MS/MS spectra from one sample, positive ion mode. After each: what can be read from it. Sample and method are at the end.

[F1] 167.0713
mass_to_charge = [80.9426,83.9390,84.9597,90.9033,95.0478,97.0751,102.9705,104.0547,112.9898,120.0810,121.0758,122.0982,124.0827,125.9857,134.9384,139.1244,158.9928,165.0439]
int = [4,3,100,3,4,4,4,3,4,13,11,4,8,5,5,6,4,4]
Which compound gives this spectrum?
Formula: undetermined. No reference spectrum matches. It comes off at 2.4 min.

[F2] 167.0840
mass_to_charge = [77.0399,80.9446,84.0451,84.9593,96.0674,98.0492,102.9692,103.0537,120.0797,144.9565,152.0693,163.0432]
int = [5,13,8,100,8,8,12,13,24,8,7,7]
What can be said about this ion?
Fragments with one fitting formula: 103.0537 C8H7+, 84.0451 C4H6NO+. Formula: undetermined. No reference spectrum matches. It comes off at 1.6 min.

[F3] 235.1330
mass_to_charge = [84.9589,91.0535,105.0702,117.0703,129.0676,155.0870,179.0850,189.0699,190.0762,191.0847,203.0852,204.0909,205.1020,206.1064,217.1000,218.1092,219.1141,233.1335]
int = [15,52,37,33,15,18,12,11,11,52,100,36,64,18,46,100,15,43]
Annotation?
Tentative composition C14H19O3+. Some main peaks are unassigned, so the spectrum may be mixed. It comes off at 3.8 min.

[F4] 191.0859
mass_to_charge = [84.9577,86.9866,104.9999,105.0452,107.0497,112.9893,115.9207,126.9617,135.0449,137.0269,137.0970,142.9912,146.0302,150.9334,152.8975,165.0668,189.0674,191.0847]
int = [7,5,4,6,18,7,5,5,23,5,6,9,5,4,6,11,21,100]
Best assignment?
Composition C15H11+; not identified further. This scan alone may not settle the call. It comes off at 3.7 min.

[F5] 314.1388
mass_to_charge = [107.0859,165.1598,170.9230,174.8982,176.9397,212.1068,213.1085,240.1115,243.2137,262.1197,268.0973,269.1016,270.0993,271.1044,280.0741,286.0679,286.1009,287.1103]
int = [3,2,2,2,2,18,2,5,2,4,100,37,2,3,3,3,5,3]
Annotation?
[M+H]+ of C18H19NO4, probably Coumarin 314, CCOC(=O)c1cc2cc3c4c(c2oc1=O)CCCN4CCC3. Likely class: Coumarins and derivatives. This scan alone may not settle the call. It comes off at 5.3 min.
Peaks: 268.0973 C16H14NO3+; 212.1068 C14H14NO+
Ranked candidates for C18H19NO4 [M+H]+: Coumarin 314, CCOC(=O)c1cc2cc3c4c(c2oc1=O)CCCN4CCC3 (0.85); something else (0.15)

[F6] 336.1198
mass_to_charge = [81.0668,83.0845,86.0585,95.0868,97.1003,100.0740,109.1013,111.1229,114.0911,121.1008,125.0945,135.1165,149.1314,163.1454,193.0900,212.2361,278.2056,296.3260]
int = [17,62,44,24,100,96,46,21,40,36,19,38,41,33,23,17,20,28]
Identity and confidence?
Fragments with one fitting formula: 135.1165 C10H15+, 121.1008 C9H13+, 109.1013 C8H13+, 97.1003 C7H13+. Formula: undetermined. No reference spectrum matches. It comes off at 6.9 min.

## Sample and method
Acquired on: maXis
Run type: pooled QC
Method: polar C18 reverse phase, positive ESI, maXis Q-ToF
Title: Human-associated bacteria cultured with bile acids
